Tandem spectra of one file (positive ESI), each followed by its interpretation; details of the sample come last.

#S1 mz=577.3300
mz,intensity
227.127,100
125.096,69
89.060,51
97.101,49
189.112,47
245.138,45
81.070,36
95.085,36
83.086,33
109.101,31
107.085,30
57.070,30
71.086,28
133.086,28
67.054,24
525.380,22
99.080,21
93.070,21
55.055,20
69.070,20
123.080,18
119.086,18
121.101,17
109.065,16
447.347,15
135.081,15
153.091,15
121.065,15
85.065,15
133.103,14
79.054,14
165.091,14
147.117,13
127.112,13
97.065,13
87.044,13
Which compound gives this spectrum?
By mass alone: 97.101 C7H13+, 89.060 C4H9O2+, 87.044 C4H7O2+, 83.086 C6H11+, 79.054 C6H7+, 71.086 C5H11+, 69.070 C5H9+, 67.054 C5H7+, 57.070 C4H9+, 55.055 C4H7+. Often a marker: 89.060 (polyethylene glycol unit); isomers are possible. Retention 5.2 min.

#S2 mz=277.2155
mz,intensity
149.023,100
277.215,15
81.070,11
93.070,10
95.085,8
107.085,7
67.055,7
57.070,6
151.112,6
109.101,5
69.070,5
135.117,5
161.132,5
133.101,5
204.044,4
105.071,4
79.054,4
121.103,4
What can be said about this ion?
Composition C18H29O2+; not identified further. Much of the strong signal is not assigned to this ion. Retention 5.5 min.

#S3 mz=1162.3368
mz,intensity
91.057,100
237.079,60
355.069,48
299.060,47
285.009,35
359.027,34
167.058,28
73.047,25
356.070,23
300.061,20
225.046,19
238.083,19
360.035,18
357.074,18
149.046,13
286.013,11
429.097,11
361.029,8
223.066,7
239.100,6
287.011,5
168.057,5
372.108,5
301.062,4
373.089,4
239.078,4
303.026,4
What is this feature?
Likely siloxane background ion. Retention 6.0 min.

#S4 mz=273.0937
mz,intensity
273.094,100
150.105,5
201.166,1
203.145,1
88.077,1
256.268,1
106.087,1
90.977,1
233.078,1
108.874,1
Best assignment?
Best ion formula, uncertain: C10H18NaO7+. This ion alone may not settle the call. Retention 6.0 min.

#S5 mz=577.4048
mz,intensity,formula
577.405,100,precursor
373.231,21,C21H34NaO4+
327.230,14,C20H32NaO2+
90.977,13,C3NaO2+
233.117,5,
123.042,5,
89.060,5,
293.140,4,C16H21O5+
158.966,4,
271.198,3,
160.824,3,
293.177,3,C17H25O4+
57.071,3,C4H9+
51.974,2,
What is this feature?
C32H58NaO7+; most likely C32H58O7 as [M+Na]+. No structure assigned. A better scan would help confirm this. Retention 6.0 min.

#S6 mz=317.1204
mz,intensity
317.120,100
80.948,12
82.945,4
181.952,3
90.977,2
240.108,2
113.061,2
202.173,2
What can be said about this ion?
Best ion formula, uncertain: C12H22NaO8+. This ion alone may not settle the call. Retention 6.1 min.

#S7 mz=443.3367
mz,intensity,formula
125.060,100,C7H9O2+
97.065,82,C6H9O+
143.070,80,C7H11O3+
69.070,56,C5H9+
443.335,42,precursor
95.085,41,C7H11+
81.070,39,C6H9+
265.252,35,C16H34NaO+ loss of C7H14O5
109.101,29,C8H13+
83.086,27,C6H11+
97.101,27,C7H13+
121.101,27,
427.357,24,
135.117,21,C10H15+
71.086,19,C5H11+
57.070,18,C4H9+
107.085,17,C8H11+
67.054,14,C5H7+
149.133,14,C11H17+
115.075,14,C6H11O2+
247.241,13,
93.070,13,C7H9+
123.117,12,C9H15+
125.096,12,
191.107,12,
99.080,12,C6H11O+
55.055,11,C4H7+
111.117,10,C8H15+
293.210,10,
126.063,10,
111.080,10,C7H11O+
287.199,9,
85.101,9,C6H13+
79.054,9,C6H7+
85.065,9,C5H9O+
266.255,9,
What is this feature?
Best ion formula, uncertain: C23H48NaO6+. This ion alone may not settle the call. Retention 5.4 min.

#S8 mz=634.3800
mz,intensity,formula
227.127,100,C12H19O4+
125.096,93,
97.101,57,C7H13+
189.112,57,C9H17O4+
89.060,50,C4H9O2+
83.086,40,C6H11+
213.112,40,C11H17O4+
107.085,37,C8H11+
95.085,32,C7H11+
109.101,29,C8H13+
111.080,28,C7H11O+
81.070,28,C6H9+
153.091,26,C9H13O2+
133.086,25,C6H13O3+
429.248,23,C22H37O8+
123.082,21,
71.086,21,C5H11+
121.101,21,
447.349,21,C28H47O4+ loss of C3H9NO8
67.055,20,C5H7+
383.206,20,C20H31O7+
133.101,20,C10H13+
135.081,19,
175.099,19,
171.104,18,
93.070,18,C7H9+
149.096,18,C10H13O+
55.055,18,C4H7+
121.065,18,C8H9O+
79.054,17,C6H7+
57.070,17,C4H9+
69.070,16,C5H9+
228.131,16,
109.066,16,C7H9O+
99.044,15,C5H7O2+
87.044,14,C4H7O2+
Identity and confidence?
Best ion formula, uncertain: C31H56NO12+. Retention 5.1 min.

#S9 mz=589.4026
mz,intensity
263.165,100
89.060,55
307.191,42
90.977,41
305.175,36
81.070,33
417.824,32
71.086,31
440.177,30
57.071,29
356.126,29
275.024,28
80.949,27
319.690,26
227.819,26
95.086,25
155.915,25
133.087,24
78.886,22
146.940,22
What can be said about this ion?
By mass alone: 95.086 C7H11+, 89.060 C4H9O2+, 81.070 C6H9+, 71.086 C5H11+, 57.071 C4H9+. Often a marker: 89.060 (polyethylene glycol unit); isomers are possible. Retention 6.0 min.

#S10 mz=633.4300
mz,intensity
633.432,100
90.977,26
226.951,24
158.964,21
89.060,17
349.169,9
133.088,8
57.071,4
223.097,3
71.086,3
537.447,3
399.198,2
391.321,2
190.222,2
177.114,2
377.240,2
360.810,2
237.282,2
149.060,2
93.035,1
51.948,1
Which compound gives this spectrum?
Best ion formula, uncertain: C35H62NaO8+. This ion alone may not settle the call. Retention 6.0 min.

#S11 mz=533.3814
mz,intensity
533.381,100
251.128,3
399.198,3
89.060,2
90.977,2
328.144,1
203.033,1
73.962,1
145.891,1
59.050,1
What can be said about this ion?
Composition C30H54NaO6+; not identified further. This ion alone may not settle the call. Retention 6.0 min.

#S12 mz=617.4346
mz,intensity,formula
617.437,100,precursor
333.166,56,
73.029,14,C3H5O2+
334.176,10,
335.188,8,C19H27O5+
89.061,7,
333.130,4,
71.086,3,C5H11+
133.087,3,
Best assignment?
Best ion formula, uncertain: C35H62NaO7+. This ion alone may not settle the call. Retention 6.1 min.

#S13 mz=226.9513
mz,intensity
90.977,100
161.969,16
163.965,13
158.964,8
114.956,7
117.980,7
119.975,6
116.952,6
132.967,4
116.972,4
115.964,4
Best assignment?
Reads as salt cluster ion (C3H3O6Na4+). Retention 6.1 min.

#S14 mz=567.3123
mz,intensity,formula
125.096,100,
227.128,66,
107.086,61,C8H11+
97.101,58,C7H13+
109.101,57,C8H13+
189.112,56,C9H17O4+
95.085,51,C7H11+
81.070,44,C6H9+
93.070,38,C7H9+
67.054,38,C5H7+
83.086,36,C6H11+
121.101,35,
99.080,34,C6H11O+
123.081,34,
109.065,33,C7H9O+
137.096,31,C9H13O+
99.044,30,C5H7O2+
95.049,29,C6H7O+
133.101,29,C10H13+
153.091,29,C9H13O2+
55.055,29,C4H7+
163.114,28,
135.080,28,
151.114,26,
155.107,25,C9H15O2+
119.086,25,C9H11+
71.086,24,C5H11+
79.054,24,C6H7+
111.080,23,C7H11O+
85.065,22,C5H9O+
149.096,22,C10H13O+
207.138,21,C13H19O2+
83.049,20,C5H7O+
143.107,20,C8H15O2+
209.117,20,
97.065,20,C6H9O+
What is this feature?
Best ion formula, uncertain: C28H48NaO10+. Retention 5.1 min.

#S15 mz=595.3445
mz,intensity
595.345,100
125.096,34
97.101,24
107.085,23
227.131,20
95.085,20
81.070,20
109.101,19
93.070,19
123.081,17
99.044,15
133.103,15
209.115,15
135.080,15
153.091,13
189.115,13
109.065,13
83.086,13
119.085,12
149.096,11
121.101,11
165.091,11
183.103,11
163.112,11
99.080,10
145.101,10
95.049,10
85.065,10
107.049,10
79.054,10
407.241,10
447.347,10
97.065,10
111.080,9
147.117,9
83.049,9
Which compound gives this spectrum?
By mass alone: 145.101 C11H13+, 97.101 C7H13+, 83.086 C6H11+. Retention 5.0 min.

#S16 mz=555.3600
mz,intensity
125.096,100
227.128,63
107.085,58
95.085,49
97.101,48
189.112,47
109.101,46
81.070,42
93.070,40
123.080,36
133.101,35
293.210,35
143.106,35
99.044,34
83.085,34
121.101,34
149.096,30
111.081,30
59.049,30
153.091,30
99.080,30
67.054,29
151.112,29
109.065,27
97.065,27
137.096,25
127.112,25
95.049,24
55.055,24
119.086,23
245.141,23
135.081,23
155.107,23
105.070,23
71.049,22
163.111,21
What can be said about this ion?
By mass alone: 119.086 C9H11+, 97.101 C7H13+, 83.085 C6H11+, 67.054 C5H7+, 59.049 C3H7O+, 55.055 C4H7+. Retention 5.0 min.

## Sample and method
Species: Homo sapiens
Instrument: Q Exactive
Preparation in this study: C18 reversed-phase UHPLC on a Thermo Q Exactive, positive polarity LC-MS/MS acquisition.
Method: C18 RP-UHPLC, positive mode, Q Exactive
Material: feces
Dataset: ONR HumanStudy
Tags: Sleep
